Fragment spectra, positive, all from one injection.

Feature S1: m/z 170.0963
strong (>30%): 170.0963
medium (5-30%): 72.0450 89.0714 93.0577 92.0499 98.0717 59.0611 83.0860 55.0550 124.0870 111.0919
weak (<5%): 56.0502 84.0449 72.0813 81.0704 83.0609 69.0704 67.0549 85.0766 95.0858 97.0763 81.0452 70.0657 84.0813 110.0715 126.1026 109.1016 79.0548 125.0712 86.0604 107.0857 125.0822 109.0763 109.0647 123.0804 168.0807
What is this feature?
Composition C12H12N+; not identified further. Retention 257 s.

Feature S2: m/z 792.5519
strong (>30%): 184.0732 651.5337
medium (5-30%): 86.0969 [C5H12N+] 91.0546 [C7H7+] 652.5364 67.0548 [C5H7+] 57.0706 [C4H9+] 124.9999 [C2H6O4P+] 81.0704 [C6H9+] 79.0548 [C6H7+] 95.0859 [C7H11+] 93.0702 [C7H9+] 71.0861 [C5H11+] 105.0702 [C8H9+] 653.5446 117.0701 [C9H9+] 131.0855 [C10H11+] 185.0770 69.0705 [C5H9+] 85.1017 [C6H13+] 119.0858 [C9H11+] 60.0815 [C3H10N+] 109.1012 [C8H13+]
weak (<5%): 83.0860 [C6H11+] 107.0857 [C8H11+] 145.1010 [C11H13+]
Identity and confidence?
Ion formula probably C45H79NO8P+. Confidence 0.85. Retention 255 s.

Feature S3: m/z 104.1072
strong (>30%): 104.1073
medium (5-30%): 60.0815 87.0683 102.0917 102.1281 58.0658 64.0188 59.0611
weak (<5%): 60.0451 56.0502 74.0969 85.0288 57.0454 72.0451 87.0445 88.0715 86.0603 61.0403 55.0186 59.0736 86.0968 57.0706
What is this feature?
Ion formula probably C5H14NO+. May be an in-source fragment. Retention 267 s.

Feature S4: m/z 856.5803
strong (>30%): 184.0733 86.0969 [C5H12N+]
medium (5-30%): 124.9999 146.9817 [C2H5NaO4P+] 81.0704 [C6H9+] 67.0549 [C5H7+] 95.0859 [C7H11+] 673.5161 91.0546 [C7H7+] 93.0702 [C7H9+] 797.5077 79.0548 [C6H7+] 71.0735 60.0815 [C3H10N+] 71.0861 [C5H11+] 856.5794 [C48H84NNaO8P+ precursor] 105.0701 [C8H9+] 107.0859 [C8H11+] 674.5190 185.0767 69.0705 [C5H9+] 83.0859 [C6H11+]
weak (<5%): 119.0855 [C9H11+] 104.1073 [C5H14NO+] 98.9843 131.0854 [C10H11+] 109.1016 [C8H13+] 798.5171
Best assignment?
Ion formula probably C48H84NNaO8P+. A better scan would help confirm this. Confidence 0.89. Retention 262 s.

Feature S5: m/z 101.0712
strong (>30%): 59.0611 [C2H7N2+ loss of C2H2O]
medium (5-30%): 99.0556 87.0683 56.0502 [C3H6N+ loss of CH3NO] 57.0454 [C2H5N2+ loss of C2H4O] 60.0451 [C2H6NO+ loss of C2H3N] 101.0713 [C4H9N2O+ precursor] 82.0656 58.0294 [C2H4NO+ loss of C2H5N] 72.0450 [C3H6NO+ loss of CH3N] 58.0658 [C3H8N+ loss of HNCO] 85.0288
weak (<5%): 83.0245 99.0920 72.0687
Which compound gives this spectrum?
C4H9N2O+; most likely C4H8N2O as [M+H]+. No structure assigned. Confidence 0.82. Retention 265 s.

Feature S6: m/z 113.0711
strong (>30%): 83.0609 [C4H7N2+ loss of CH2O]
medium (5-30%): 54.0346 [C3H4N+ loss of C2H5NO] 70.0657 [C4H8N+ loss of HNCO] 111.0919 89.0024 113.0711 [C5H9N2O+ precursor]
weak (<5%): 84.0642 68.0501 [C4H6N+ loss of CH3NO] 95.0607 [C5H7N2+ loss of H2O] 88.0046 71.0610 [C3H7N2+ loss of C2H2O]
Which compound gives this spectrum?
C5H9N2O+; most likely C5H8N2O as [M+H]+. No structure assigned. Confidence 0.74. Retention 260 s.
Ranked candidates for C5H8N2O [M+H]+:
  2H-pyrimidin-1-ylmethanol, OCN1C=CC=NC1: 5%
  3-(2-oxoethylamino)propanenitrile, N#CCCNCC=O: 5%
  something else: 90%

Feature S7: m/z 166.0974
strong (>30%): 124.0871 [C6H10N3+ loss of C2H2O] 125.0823 83.0609 [C4H7N2+ loss of C4H5NO]
medium (5-30%): 166.0974 [C8H12N3O+ precursor] 122.0714 [C6H8N3+ loss of C2H4O] 83.0245 [C3H3N2O+ loss of C5H9N] 148.0867 [C8H10N3+ loss of H2O] 120.0810 107.0607 [C6H7N2+ loss of C2H5NO] 81.0452 [C4H5N2+ loss of C4H7NO] 56.0502 [C3H6N+ loss of C5H6N2O] 109.0763 [C6H9N2+ loss of C2H3NO] 123.0792 97.0764 [C5H9N2+ loss of C3H3NO] 123.0919 [C7H11N2+ loss of HNCO] 124.0509 [C5H6N3O+ loss of C3H6] 98.0717 [C4H8N3+ loss of C4H4O] 123.0667 95.0607 [C5H7N2+ loss of C3H5NO] 59.0611 [C2H7N2+ loss of C6H5NO] 82.0657 [C5H8N+ loss of C3H4N2O] 68.0501 [C4H6N+ loss of C4H6N2O] 150.1024 84.0449 [C4H6NO+ loss of C4H6N2] 111.0919 [C6H11N2+ loss of C2HNO] 138.1025 [C7H12N3+ loss of CO]
weak (<5%): 110.0717 [C5H8N3+ loss of C3H4O] 54.0346 [C3H4N+ loss of C5H8N2O] 70.0657 [C4H8N+ loss of C4H4N2O] 67.0549 [C5H7+ loss of C3H5N3O]
What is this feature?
C8H12N3O+; most likely C8H11N3O as [M+H]+. No structure assigned. Confidence 0.84. Retention 259 s.
Ranked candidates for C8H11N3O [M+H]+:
  N-(2,5-dimethylpyrimidin-4-yl)acetamide, CC(=O)Nc1nc(C)ncc1C (in silico): 9%
  CC(=O)Nc1cnc(C)nc1C (in silico): 4%
  CC(=O)Nc1nc(C)cnc1C (in silico): 4%
  something else: 83%

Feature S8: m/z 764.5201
strong (>30%): 184.0732 86.0968 [C5H12N+]
medium (5-30%): 124.9998 [C2H6O4P+] 185.0768 186.0776 60.0815 [C3H10N+] 623.5015
weak (<5%): 91.0546 [C7H7+] 87.1000 67.0548 [C5H7+]
Best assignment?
Ion formula probably C43H75NO8P+. Likely class: Glycerophospholipids. Confidence 0.76. Retention 266 s.

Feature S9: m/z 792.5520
strong (>30%): 184.0732 651.5336 86.0968 [C5H12N+]
medium (5-30%): 91.0546 [C7H7+] 652.5371 67.0548 [C5H7+] 124.9999 [C2H6O4P+] 57.0706 [C4H9+] 79.0547 [C6H7+] 81.0703 [C6H9+] 95.0859 [C7H11+] 93.0702 [C7H9+] 71.0861 [C5H11+] 105.0702 [C8H9+] 653.5461 185.0769 117.0699 [C9H9+] 131.0854 [C10H11+] 119.0857 [C9H11+] 69.0704 [C5H9+] 85.1015 [C6H13+] 60.0814 [C3H10N+] 109.1014 [C8H13+] 83.0859 [C6H11+]
weak (<5%): 129.0699 [C10H9+]
Best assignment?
Ion formula probably C45H79NO8P+. Confidence 0.85. Retention 265 s.

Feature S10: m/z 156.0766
strong (>30%): 112.0874 [C5H10N3+ loss of CO2] 139.0744 [C6H9N3O+•] 98.0479 110.0716 [C5H8N3+ loss of CH2O2] 114.1028 69.0454 [C3H5N2+ loss of C3H5NO2] 154.0974 70.0658 [C4H8N+ loss of C2H2N2O2] 72.0814 [C4H10N+ loss of C2N2O2] 114.0665 [C4H8N3O+ loss of C2H2O] 67.0549 [C5H7+ loss of CH3N3O2] 72.0450 [C3H6NO+ loss of C3H4N2O] 69.0705 [C5H9+ loss of CHN3O2] 95.0858 56.0502 [C3H6N+ loss of C3H4N2O2] 115.9642 97.0762 [C5H9N2+ loss of CHNO2] 55.0550 [C4H7+ loss of C2H3N3O2] 111.0920 95.0607 [C5H7N2+ loss of CH3NO2] 97.0653 98.0718 [C4H8N3+ loss of C2H2O2] 83.0609 [C4H7N2+ loss of C2H3NO2] 113.0712 [C5H9N2O+ loss of HNCO] 156.0782 [C6H10N3O2+ precursor] 81.0705 71.0610 [C3H7N2+ loss of C3H3NO2]
medium (5-30%): 58.0659 [C3H8N+ loss of C3H2N2O2] 68.0501 [C4H6N+ loss of C2H4N2O2] 87.0558 [C3H7N2O+ loss of C3H3NO] 136.0867 85.0765 [C4H9N2+ loss of C2HNO2] 93.0703 74.9381 86.0970 86.0604 [C4H8NO+ loss of C2H2N2O]
Identity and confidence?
C6H10N3O2+; most likely C6H9N3O2 as [M+H]+. No structure assigned. Confidence 0.73. Retention 262 s.
Ranked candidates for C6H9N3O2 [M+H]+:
  histidine, NC(Cc1c[nH]cn1)C(=O)O: 11%
  something else: 89%

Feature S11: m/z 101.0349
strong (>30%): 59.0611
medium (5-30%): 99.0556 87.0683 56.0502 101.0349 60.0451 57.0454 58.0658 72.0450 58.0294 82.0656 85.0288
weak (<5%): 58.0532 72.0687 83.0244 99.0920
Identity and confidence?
C3H5N2O2+; most likely C3H4N2O2 as [M+H]+. No structure assigned. Much of the strong signal is not assigned to this ion. Retention 264 s.

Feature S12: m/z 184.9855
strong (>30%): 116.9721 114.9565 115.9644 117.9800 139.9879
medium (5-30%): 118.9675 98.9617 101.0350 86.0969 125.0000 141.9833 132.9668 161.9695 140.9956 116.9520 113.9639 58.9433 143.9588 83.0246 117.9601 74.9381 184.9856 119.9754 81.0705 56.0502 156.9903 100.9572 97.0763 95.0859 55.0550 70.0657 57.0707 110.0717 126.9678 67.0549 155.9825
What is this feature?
Reads as inorganic or metal-containing ion. Confidence 0.80. Retention 260 s.

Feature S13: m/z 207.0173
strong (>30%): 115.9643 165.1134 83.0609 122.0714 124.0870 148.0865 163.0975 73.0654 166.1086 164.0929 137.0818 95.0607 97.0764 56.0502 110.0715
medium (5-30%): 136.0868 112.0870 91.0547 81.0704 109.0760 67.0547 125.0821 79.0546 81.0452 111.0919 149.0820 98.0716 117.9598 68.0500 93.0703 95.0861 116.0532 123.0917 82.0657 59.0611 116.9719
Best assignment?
By mass alone: 95.0607 C5H7N2+, 83.0609 C4H7N2+, 81.0452 C4H5N2+, 68.0500 C4H6N+, 59.0611 C2H7N2+, 56.0502 C3H6N+. Retention 264 s.

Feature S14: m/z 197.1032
strong (>30%): 91.0546 113.0824 [C4H9N4+ loss of C4H4O2]
medium (5-30%): 179.0928 [C8H11N4O+ loss of H2O] 155.0927 [C6H11N4O+ loss of C2H2O] 137.0818 [C6H9N4+ loss of C2H4O2] 81.0704 [C6H9+ loss of C2H4N4O2] 110.0717 [C5H8N3+ loss of C3H5NO2] 197.1038 [C8H13N4O2+ precursor] 95.0859 70.0657 [C4H8N+ loss of C4H5N3O2] 69.0704 [C5H9+ loss of C3H4N4O2] 55.0550 [C4H7+ loss of C4H6N4O2] 67.0549 [C5H7+ loss of C3H6N4O2] 74.0969 95.0605 [C5H7N2+ loss of C3H6N2O2] 151.0977 [C7H11N4+ loss of CH2O2] 93.0702 79.0548 [C6H7+ loss of C2H6N4O2] 85.0766 [C4H9N2+ loss of C4H4N2O2] 56.0503 [C3H6N+ loss of C5H7N3O2] 83.0497 [C5H7O+ loss of C3H6N4O] 112.0871 [C5H10N3+ loss of C3H3NO2] 138.1020 [C7H12N3+ loss of CHNO2] 136.0872 [C7H10N3+ loss of CH3NO2] 83.0860 [C6H11+ loss of C2H2N4O2] 68.0500 [C4H6N+ loss of C4H7N3O2] 111.0918 [C6H11N2+ loss of C2H2N2O2] 85.0286 [C4H5O2+ loss of C4H8N4] 96.0559 [C4H6N3+ loss of C4H7NO2] 97.0762 [C5H9N2+ loss of C3H4N2O2] 81.0340 [C5H5O+ loss of C3H8N4O] 124.0868 [C6H10N3+ loss of C2H3NO2] 111.0803 72.0812 [C4H10N+ loss of C4H3N3O2] 83.0607 [C4H7N2+ loss of C4H6N2O2] 100.0758 [C5H10NO+ loss of C3H3N3O]
What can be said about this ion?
C8H13N4O2+; most likely C8H12N4O2 as [M+H]+. No structure assigned. A better scan would help confirm this. Confidence 0.84. Retention 267 s.

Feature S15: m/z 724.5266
strong (>30%): 361.2729 184.0732 67.0548 [C5H7+] 91.0546 [C7H7+] 81.0704 [C6H9+] 79.0547 [C6H7+] 364.2604 [C22H36O4+•] 95.0859 [C7H11+] 93.0702 [C7H9+]
medium (5-30%): 105.0701 [C8H9+] 119.0857 [C9H11+] 86.0969 [C5H12N+] 69.0705 [C5H9+] 362.2771 55.0550 [C4H7+] 266.2830 121.1013 [C9H13+] 107.0858 [C8H11+] 124.9999 [C2H6O4P+] 185.0768 57.0706 [C4H9+] 203.1792 [C15H23+] 133.1011 [C10H13+] 83.0860 [C6H11+] 57.0342 [C3H5O+] 109.1013 [C8H13+] 131.0856 [C10H11+] 117.0702 [C9H9+] 97.0652 [C6H9O+] 186.0773 269.2261 [C20H29+] 129.0549 [C6H9O3+] 147.1171 [C11H15+] 279.2673 129.0697 [C10H9+] 365.2642
Annotation?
Composition C41H75NO7P+; not identified further. Likely class: Glycerophospholipids. Confidence 0.99. Retention 264 s.

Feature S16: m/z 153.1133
strong (>30%): 112.0873 [C5H10N3+ loss of C2H3N] 110.0716 [C5H8N3+ loss of C2H5N] 111.0798 153.1133 [C7H13N4+ precursor] 111.0205 88.0047 95.0608 [C5H7N2+ loss of C2H6N2] 111.0918 [C6H11N2+ loss of CH2N2] 83.0497 70.0657 [C4H8N+ loss of C3H5N3] 151.0977 136.0869 [C7H10N3+ loss of NH3] 83.0608 [C4H7N2+ loss of C3H6N2] 112.0181
medium (5-30%): 68.0501 [C4H6N+ loss of C3H7N3] 109.0763 [C6H9N2+ loss of CH4N2] 89.0024 69.0453 [C3H5N2+ loss of C4H8N2] 85.0765 [C4H9N2+ loss of C3H4N2] 124.0870 [C6H10N3+ loss of CH3N] 122.0715 [C6H8N3+ loss of CH5N] 115.9642 67.0548 [C5H7+ loss of C2H6N4] 56.0502 [C3H6N+ loss of C4H7N3] 79.0548 71.0610 [C3H7N2+ loss of C4H6N2] 97.0764 [C5H9N2+ loss of C2H4N2] 72.0450 55.0550 [C4H7+ loss of C3H6N4] 93.0703 78.9995 72.0814 [C4H10N+ loss of C3H3N3] 97.0652 81.0452 [C4H5N2+ loss of C3H8N2] 81.0705 58.0658 [C3H8N+ loss of C4H5N3]
Which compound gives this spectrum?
Ion formula probably C7H13N4+. Confidence 0.83. Retention 261 s.

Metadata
Sample origin: Mus musculus
Mass spectrometer: Q Exactive
Extract: aqueous only, no organic extraction
Material: heart slices
Method: C8 column, positive mode, Q Exactive
Latitude and longitude as deposited: 35.19 N, 97.44 W
Study: Carnitine Heart Slices Positive Mode 452019
Tags: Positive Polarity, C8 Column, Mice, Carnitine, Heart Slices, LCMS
